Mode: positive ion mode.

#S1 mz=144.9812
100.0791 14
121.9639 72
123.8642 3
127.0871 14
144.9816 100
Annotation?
Tentative composition C2H7ClO3P+. This scan alone may not settle the call. Elutes at 540 s.

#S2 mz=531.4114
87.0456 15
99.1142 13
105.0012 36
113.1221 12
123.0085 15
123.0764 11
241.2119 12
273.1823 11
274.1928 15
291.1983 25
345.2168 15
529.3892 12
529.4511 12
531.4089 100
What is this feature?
Tentative composition C30H59O5S+. This scan alone may not settle the call. Elutes at 552 s.

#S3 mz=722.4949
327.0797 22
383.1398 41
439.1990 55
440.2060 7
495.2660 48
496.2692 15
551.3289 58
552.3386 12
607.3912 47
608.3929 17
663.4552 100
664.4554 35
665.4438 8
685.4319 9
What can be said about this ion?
Tentative composition C44H69NO5P+. Elutes at 554 s.
Annotated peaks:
  m/z 439.1990 C26H32O4P+
  m/z 495.2660 C30H40O4P+
  m/z 551.3289 C34H48O4P+
  m/z 607.3912 C38H56O4P+
  m/z 663.4552 C42H64O4P+

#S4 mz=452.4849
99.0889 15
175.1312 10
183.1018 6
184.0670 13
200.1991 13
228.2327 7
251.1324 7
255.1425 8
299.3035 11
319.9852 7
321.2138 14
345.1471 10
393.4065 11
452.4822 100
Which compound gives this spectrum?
Tentative composition C30H62NO+. This scan alone may not settle the call. Elutes at 555 s.

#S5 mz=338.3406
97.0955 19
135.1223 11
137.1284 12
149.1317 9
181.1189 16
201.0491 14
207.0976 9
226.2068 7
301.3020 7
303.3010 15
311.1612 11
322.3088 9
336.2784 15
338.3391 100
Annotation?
Ion formula C22H44NO+; adduct and structure open. This scan alone may not settle the call. Elutes at 555 s.

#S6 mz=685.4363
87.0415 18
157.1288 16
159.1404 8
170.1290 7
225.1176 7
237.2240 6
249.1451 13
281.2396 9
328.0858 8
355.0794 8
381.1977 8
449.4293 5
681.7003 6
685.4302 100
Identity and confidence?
Ion formula C42H63NaO4P+; adduct and structure open. Another ion of the same compound would help confirm this. Elutes at 558 s.

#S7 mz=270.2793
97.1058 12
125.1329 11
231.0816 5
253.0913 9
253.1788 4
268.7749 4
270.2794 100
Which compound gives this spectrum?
Tentative composition C17H36NO+. Elutes at 565 s.

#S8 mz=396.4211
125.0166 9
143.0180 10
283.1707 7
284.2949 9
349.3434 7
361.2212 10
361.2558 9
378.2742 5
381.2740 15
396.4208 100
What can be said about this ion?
Tentative composition C26H54NO+. This scan alone may not settle the call. Elutes at 565 s.

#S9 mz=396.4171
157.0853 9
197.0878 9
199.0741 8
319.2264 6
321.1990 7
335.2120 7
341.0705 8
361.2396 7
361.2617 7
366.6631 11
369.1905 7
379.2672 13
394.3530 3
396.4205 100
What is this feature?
Tentative composition C26H54NO+. This scan alone may not settle the call. Elutes at 566 s.

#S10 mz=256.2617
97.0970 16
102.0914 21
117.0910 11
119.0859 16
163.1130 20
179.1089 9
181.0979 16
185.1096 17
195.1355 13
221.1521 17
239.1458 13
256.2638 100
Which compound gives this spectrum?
Tentative composition C16H34NO+. This scan alone may not settle the call. Elutes at 568 s.

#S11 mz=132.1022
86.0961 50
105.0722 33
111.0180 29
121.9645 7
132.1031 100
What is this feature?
Likely formula C6H13NO2 ([M+H]+, ion C6H14NO2+). Elutes at 569 s.

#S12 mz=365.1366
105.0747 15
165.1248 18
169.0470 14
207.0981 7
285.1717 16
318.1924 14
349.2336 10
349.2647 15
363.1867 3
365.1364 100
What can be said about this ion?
Tentative composition C20H22NaO5+. Another ion of the same compound would help confirm this. Elutes at 570 s.

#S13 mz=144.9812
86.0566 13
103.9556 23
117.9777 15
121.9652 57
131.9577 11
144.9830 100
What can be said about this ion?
Reads as inorganic or metal-containing ion. Elutes at 575 s.

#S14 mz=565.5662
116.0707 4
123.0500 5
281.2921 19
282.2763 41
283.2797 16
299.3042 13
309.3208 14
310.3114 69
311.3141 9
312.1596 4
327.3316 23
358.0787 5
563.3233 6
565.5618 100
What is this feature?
Likely N-[2-(hexadecanoylamino)ethyl]octadecanamide, CCCCCCCCCCCCCCCCCC(=O)NCCNC(=O)CCCCCCCCCCCCCCC or a close isomer (C36H72N2O2, [M+H]+). Likely class: Fatty Acyls. This scan alone may not settle the call. Elutes at 575 s.
Annotated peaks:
  m/z 116.0707 C5H10NO2+
  m/z 282.2763 C18H36NO+
  m/z 299.3042 C18H39N2O+
  m/z 310.3114 C20H40NO+
  m/z 565.5618 C36H73N2O2+ precursor
Chance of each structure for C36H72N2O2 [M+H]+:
  N-[2-(hexadecanoylamino)ethyl]octadecanamide, CCCCCCCCCCCCCCCCCC(=O)NCCNC(=O)CCCCCCCCCCCCCCC, p=0.74
  not listed, p=0.26

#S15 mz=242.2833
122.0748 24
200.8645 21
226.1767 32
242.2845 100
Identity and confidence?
Ion formula C16H36N+; adduct and structure open. Elutes at 581 s.

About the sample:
MS platform: maXis
Run type: blank
Study: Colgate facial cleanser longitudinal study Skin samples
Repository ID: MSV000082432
